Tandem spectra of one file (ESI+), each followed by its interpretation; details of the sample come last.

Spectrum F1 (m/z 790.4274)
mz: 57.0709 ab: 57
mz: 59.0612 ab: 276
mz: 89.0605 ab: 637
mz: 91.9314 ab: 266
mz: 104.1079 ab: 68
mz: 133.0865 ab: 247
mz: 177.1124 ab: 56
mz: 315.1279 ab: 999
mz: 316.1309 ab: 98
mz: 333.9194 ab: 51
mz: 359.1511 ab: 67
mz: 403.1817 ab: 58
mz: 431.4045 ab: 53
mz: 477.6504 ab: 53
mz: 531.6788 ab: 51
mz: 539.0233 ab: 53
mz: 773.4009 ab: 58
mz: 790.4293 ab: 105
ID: Low-mass fragments fit 104.1079 C5H14NO+, 89.0605 C4H9O2+, 59.0612 C2H7N2+, 57.0709 C4H9+. Possible markers: 89.0605 (polyethylene glycol unit). No confident formula. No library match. Elutes at 3.7 min.

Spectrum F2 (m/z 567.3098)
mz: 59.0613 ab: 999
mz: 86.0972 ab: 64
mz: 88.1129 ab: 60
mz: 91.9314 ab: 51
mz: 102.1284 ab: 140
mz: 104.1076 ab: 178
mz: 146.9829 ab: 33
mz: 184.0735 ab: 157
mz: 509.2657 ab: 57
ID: Low-mass fragments fit 104.1076 C5H14NO+, 102.1284 C6H16N+, 88.1129 C5H14N+, 86.0972 C5H12N+, 59.0613 C2H7N2+. Possible markers: 104.1076 (choline). No confident formula. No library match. Elutes at 3.7 min.

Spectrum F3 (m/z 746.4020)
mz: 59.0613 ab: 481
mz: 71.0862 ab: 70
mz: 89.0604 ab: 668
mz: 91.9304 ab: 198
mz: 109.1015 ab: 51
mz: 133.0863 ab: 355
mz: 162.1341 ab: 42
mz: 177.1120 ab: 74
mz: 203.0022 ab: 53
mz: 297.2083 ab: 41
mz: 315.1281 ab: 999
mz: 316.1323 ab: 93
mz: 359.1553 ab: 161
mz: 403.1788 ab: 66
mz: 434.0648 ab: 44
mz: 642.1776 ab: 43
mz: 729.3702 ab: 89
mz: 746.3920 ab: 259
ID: Low-mass fragments fit 89.0604 C4H9O2+, 71.0862 C5H11+, 59.0613 C2H7N2+. Possible markers: 89.0604 (polyethylene glycol unit). No confident formula. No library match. Elutes at 3.7 min.

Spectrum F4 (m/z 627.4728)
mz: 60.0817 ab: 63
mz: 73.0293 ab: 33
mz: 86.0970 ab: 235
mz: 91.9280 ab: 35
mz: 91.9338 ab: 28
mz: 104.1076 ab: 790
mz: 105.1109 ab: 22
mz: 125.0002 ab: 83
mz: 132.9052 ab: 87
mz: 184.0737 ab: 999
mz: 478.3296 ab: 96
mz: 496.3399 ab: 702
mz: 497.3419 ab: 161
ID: Ion C31H68N2O8P+, likely [M+NH4]+ of C31H64NO8P; structure open. Elutes at 3.8 min.
Candidates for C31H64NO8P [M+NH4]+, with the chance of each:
CCCCCCCCCCCCCCCC(=O)OCC(COP(=O)([O-])OCC[N+](C)(C)C)OC(O)CCCCCC (in silico) 7%
CCCCCCCCCCCCCCCC(=O)OCC(COP(=O)([O-])OCC[N+](C)(C)C)OCCCCCCCO (in silico) 6%
other 87%
Peak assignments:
60.0817: C3H10N+
86.0970: C5H12N+
104.1076: C5H14NO+
496.3399: C24H51NO7P+

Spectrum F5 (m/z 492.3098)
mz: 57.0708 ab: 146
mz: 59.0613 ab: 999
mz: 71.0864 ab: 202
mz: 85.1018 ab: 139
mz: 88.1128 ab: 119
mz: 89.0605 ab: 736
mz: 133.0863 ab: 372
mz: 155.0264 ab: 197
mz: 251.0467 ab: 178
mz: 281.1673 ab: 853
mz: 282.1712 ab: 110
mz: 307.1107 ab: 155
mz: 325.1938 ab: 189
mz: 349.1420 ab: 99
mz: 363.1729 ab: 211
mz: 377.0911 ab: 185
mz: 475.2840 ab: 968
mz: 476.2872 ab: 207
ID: Tentative composition C25H47ClNO6+. Elutes at 3.7 min.
Candidates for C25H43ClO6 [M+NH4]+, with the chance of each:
CCCCCCCCCc1ccc(OCCOCCOCCOCCOCCO)c(Cl)c1 (in silico) 7%
CCCCCCC(C)(C)c1ccc(OCCOCCOCCOCCOCCO)c(Cl)c1 (in silico) 5%
other 88%
Peak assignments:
57.0708: C4H9+
71.0864: C5H11+
85.1018: C6H13+
155.0264: C8H8ClO+
251.0467: C13H12ClO3+
349.1420: C16H26ClO6+
475.2840: C25H44ClO6+ (NH3 lost)

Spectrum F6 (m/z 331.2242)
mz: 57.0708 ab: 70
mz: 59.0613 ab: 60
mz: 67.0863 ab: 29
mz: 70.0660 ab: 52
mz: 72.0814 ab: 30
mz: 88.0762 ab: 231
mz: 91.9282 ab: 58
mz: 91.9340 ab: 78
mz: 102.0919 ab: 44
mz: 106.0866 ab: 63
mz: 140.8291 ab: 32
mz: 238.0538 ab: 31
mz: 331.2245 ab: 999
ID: Low-mass fragments fit 106.0866 C4H12NO2+, 88.0762 C4H10NO+, 72.0814 C4H10N+, 70.0660 C4H8N+, 59.0613 C2H7N2+, 57.0708 C4H9+. Possible markers: 70.0660 (proline immonium). No confident formula. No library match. Elutes at 3.7 min.

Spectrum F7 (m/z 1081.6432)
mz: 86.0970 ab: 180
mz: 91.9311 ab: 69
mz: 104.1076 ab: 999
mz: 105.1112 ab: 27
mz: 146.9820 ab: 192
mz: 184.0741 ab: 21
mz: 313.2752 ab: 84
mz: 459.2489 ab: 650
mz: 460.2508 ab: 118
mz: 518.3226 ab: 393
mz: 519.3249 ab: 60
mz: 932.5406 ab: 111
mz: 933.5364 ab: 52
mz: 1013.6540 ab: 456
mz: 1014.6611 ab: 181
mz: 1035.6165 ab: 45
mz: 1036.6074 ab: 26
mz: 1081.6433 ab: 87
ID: Low-mass fragments fit 104.1076 C5H14NO+, 86.0970 C5H12N+. Possible markers: 104.1076 (choline). No confident formula. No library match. Elutes at 3.8 min.

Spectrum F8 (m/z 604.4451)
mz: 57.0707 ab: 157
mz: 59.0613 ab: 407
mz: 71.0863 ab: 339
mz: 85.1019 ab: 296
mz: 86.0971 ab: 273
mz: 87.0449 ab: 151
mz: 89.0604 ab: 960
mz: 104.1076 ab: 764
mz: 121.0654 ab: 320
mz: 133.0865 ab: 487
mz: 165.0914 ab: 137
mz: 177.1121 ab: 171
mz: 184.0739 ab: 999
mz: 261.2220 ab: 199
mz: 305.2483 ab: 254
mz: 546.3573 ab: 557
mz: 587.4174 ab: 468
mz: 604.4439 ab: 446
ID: Low-mass fragments fit 104.1076 C5H14NO+, 89.0604 C4H9O2+, 87.0449 C4H7O2+, 86.0971 C5H12N+, 85.1019 C6H13+, 71.0863 C5H11+, 59.0613 C2H7N2+, 57.0707 C4H9+. Possible markers: 104.1076 (choline), 89.0604 (polyethylene glycol unit). No confident formula. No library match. Elutes at 3.7 min.

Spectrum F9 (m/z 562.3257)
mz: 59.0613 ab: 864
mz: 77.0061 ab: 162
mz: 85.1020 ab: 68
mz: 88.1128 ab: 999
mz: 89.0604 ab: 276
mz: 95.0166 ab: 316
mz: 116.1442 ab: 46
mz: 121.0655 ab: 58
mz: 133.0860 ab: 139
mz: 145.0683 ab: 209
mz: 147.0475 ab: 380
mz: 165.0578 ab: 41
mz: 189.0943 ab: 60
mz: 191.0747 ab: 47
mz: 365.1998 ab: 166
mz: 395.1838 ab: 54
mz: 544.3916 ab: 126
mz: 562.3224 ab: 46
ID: Low-mass fragments fit 89.0604 C4H9O2+, 88.1128 C5H14N+, 85.1020 C6H13+, 59.0613 C2H7N2+. Possible markers: 89.0604 (polyethylene glycol unit). No confident formula. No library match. Elutes at 3.7 min.

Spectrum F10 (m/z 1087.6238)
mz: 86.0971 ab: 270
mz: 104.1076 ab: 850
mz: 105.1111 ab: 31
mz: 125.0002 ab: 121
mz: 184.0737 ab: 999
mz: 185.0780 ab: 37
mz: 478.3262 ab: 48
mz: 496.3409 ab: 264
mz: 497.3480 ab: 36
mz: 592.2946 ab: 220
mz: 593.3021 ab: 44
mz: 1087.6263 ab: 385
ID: Low-mass fragments fit 104.1076 C5H14NO+, 86.0971 C5H12N+. Possible markers: 104.1076 (choline). No confident formula. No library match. Elutes at 3.8 min.

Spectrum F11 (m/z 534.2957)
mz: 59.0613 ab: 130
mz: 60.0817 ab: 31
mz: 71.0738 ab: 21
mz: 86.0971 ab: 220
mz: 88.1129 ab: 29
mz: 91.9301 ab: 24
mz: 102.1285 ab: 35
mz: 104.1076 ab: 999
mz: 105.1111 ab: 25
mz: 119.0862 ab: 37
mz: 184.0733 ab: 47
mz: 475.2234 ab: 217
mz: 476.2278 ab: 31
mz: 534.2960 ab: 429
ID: Probably LPC 16:0, C24H50NO7P, as [M+K]+. Elutes at 3.8 min.
Peak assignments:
86.0971: C5H12N+
104.1076: C5H14NO+
475.2234: C21H41KO7P+ (C3H9N lost)
534.2960: C24H50KNO7P+ precursor

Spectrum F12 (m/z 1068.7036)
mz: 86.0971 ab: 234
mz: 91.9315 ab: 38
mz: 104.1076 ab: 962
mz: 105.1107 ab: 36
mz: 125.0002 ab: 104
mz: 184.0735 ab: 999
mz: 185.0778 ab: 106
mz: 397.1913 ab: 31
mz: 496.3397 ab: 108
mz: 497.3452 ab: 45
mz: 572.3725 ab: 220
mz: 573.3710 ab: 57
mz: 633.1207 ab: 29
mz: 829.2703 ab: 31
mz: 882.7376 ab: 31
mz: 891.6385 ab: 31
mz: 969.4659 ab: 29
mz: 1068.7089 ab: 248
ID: Low-mass fragments fit 104.1076 C5H14NO+, 86.0971 C5H12N+. Possible markers: 104.1076 (choline). No confident formula. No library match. Elutes at 3.9 min.

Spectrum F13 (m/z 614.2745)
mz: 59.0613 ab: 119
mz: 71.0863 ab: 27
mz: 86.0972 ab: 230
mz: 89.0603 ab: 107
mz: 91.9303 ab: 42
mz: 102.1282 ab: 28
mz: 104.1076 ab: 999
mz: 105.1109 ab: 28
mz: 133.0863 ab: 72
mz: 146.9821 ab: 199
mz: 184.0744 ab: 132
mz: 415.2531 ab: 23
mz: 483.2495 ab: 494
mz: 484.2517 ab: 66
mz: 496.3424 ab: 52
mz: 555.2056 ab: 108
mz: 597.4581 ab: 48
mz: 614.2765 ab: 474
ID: Mass differences fit C3H9N to 555.2056. Low-mass fragments fit 104.1076 C5H14NO+, 89.0603 C4H9O2+, 86.0972 C5H12N+, 59.0613 C2H7N2+. Possible markers: 104.1076 (choline). No confident formula. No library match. Elutes at 3.8 min.

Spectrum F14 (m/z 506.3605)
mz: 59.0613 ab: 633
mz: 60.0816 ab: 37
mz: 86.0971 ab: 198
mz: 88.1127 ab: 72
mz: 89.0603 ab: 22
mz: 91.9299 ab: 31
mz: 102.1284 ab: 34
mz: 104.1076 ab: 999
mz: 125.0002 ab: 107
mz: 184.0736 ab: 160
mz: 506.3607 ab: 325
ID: Probably LPC O-18:2, C26H52NO6P, as [M+H]+. Elutes at 3.7 min.
Peak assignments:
86.0971: C5H12N+
88.1127: C5H14N+
104.1076: C5H14NO+
125.0002: C2H6O4P+
506.3607: C26H53NO6P+ precursor

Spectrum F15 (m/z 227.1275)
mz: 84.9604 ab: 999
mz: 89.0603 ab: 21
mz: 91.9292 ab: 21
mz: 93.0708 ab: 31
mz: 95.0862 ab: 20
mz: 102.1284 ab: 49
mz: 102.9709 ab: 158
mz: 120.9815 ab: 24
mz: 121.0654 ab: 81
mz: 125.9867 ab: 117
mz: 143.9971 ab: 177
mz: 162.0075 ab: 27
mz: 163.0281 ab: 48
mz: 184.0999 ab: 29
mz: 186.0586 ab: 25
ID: Tentative composition C12H19O4+. May be an in-source fragment. Much of the strong signal is not assigned to this ion. Elutes at 3.7 min.

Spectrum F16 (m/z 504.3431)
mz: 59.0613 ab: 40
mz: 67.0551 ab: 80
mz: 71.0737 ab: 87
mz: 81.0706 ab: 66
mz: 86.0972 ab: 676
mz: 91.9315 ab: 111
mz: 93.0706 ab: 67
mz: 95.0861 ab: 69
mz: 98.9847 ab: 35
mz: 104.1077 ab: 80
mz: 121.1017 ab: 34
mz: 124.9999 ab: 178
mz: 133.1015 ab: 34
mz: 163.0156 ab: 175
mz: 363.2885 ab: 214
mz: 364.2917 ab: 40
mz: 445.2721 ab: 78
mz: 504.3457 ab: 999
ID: Tentative composition C26H51NO6P+. Elutes at 3.8 min.
Peak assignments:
67.0551: C5H7+
81.0706: C6H9+
86.0972: C5H12N+
93.0706: C7H9+
95.0861: C7H11+
98.9847: H4O4P+
104.1077: C5H14NO+
121.1017: C9H13+
124.9999: C2H6O4P+
133.1015: C10H13+
163.0156: C5H8O4P+
363.2885: C23H39O3+
445.2721: C23H42O6P+ (C3H9N lost)
504.3457: C26H51NO6P+ precursor

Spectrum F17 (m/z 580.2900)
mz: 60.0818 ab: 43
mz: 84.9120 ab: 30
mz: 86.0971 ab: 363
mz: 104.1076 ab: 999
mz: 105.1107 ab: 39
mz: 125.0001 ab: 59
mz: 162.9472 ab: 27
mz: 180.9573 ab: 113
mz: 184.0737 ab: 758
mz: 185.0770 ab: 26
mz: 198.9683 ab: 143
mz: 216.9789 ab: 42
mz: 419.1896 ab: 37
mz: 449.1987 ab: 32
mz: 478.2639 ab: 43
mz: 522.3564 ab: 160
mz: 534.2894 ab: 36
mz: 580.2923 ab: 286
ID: Low-mass fragments fit 104.1076 C5H14NO+, 86.0971 C5H12N+. Possible markers: 104.1076 (choline). Formula candidates: C28H47NNaO8S+ 0.09. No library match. Elutes at 3.8 min.

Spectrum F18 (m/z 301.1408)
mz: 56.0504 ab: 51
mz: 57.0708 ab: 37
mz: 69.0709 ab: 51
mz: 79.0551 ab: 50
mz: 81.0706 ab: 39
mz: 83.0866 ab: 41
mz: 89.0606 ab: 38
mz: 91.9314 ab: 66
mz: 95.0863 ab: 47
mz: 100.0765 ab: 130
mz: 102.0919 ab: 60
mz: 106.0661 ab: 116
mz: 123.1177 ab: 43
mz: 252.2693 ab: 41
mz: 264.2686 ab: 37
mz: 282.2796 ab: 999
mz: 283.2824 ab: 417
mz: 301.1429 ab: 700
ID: Low-mass fragments fit 106.0661 C7H8N+, 69.0709 C5H9+, 56.0504 C3H6N+. No confident formula. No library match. Elutes at 3.7 min.

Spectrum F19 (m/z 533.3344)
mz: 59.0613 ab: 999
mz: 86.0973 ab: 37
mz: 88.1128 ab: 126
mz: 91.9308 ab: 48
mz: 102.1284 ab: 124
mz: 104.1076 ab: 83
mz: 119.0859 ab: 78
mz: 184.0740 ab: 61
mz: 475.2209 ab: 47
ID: Tentative composition C23H45N6O8+. This spectrum alone may not be enough to confirm it. Elutes at 3.7 min.
Peak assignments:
59.0613: C2H7N2+
88.1128: C5H14N+
102.1284: C6H16N+
104.1076: C5H14NO+
119.0859: C9H11+

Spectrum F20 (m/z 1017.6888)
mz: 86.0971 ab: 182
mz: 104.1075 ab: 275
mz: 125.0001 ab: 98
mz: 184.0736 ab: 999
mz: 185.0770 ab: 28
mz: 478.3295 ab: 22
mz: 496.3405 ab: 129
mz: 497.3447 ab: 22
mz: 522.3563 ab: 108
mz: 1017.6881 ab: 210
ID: Low-mass fragments fit 104.1075 C5H14NO+, 86.0971 C5H12N+. Possible markers: 104.1075 (choline). No confident formula. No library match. Elutes at 3.8 min.

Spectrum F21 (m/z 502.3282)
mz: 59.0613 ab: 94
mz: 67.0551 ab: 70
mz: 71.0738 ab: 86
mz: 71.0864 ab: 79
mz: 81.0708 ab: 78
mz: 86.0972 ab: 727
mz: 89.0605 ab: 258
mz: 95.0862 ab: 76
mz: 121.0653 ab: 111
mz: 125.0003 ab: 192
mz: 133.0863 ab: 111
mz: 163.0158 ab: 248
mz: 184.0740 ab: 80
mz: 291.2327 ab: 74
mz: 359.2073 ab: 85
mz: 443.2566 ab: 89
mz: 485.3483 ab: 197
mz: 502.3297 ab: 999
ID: Tentative composition C26H49NO6P+. Elutes at 3.7 min.
Peak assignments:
67.0551: C5H7+
71.0864: C5H11+
81.0708: C6H9+
86.0972: C5H12N+
95.0862: C7H11+
121.0653: C8H9O+
125.0003: C2H6O4P+
163.0158: C5H8O4P+
291.2327: C19H31O2+
443.2566: C23H40O6P+ (C3H9N lost)
502.3297: C26H49NO6P+ precursor

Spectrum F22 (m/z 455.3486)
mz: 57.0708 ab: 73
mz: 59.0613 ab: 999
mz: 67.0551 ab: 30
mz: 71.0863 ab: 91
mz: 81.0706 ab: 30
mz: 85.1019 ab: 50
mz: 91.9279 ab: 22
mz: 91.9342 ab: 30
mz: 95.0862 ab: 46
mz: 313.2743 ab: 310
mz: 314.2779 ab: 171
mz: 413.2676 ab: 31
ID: Tentative composition C25H47N2O5+. Another ion of the same compound would help confirm this. Elutes at 3.8 min.
Peak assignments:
57.0708: C4H9+
59.0613: C2H7N2+
71.0863: C5H11+
85.1019: C6H13+
95.0862: C7H11+
313.2743: C19H37O3+

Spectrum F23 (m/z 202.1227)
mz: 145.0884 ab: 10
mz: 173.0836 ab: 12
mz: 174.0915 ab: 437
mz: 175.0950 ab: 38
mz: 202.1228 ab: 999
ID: [M+H]+ of C13H15NO; best candidate, uncertain: 6-ethoxy-2,4-dimethylquinoline, CCOc1ccc2nc(C)cc(C)c2c1. Elutes at 3.8 min.
Candidates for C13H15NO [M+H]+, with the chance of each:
6-ethoxy-2,4-dimethylquinoline, CCOc1ccc2nc(C)cc(C)c2c1 67%
other 33%
Peak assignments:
174.0915: C11H12NO+ (C2H4 lost)
202.1228: C13H16NO+ precursor

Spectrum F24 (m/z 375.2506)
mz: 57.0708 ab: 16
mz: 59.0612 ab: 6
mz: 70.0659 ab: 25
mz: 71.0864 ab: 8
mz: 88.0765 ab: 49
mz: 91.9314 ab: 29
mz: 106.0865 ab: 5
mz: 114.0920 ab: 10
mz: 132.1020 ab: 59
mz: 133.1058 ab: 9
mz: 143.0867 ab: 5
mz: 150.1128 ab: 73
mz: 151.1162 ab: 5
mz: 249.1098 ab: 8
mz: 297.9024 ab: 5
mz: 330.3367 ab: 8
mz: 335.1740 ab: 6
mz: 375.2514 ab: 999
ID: Low-mass fragments fit 150.1128 C6H16NO3+, 143.0867 C11H11+, 106.0865 C4H12NO2+, 88.0765 C4H10NO+, 71.0864 C5H11+, 70.0659 C4H8N+, 59.0612 C2H7N2+, 57.0708 C4H9+. Possible markers: 70.0659 (proline immonium). Formula candidates: C18H35N2O6+ 0.17. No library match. Elutes at 3.7 min.

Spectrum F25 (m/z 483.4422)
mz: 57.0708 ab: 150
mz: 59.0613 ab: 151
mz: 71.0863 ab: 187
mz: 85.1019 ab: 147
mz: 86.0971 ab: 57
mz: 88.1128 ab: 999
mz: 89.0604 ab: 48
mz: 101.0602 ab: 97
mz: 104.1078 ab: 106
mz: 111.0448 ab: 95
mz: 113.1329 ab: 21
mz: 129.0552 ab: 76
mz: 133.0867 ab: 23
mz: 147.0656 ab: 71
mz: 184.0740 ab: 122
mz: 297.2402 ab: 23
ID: Composition C30H59O4+; not identified further. A better scan would help confirm this. Much of the strong signal is not assigned to this ion. Elutes at 3.7 min.

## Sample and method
Organism: Homo sapiens
Instrument: Q-Exactive
Preparation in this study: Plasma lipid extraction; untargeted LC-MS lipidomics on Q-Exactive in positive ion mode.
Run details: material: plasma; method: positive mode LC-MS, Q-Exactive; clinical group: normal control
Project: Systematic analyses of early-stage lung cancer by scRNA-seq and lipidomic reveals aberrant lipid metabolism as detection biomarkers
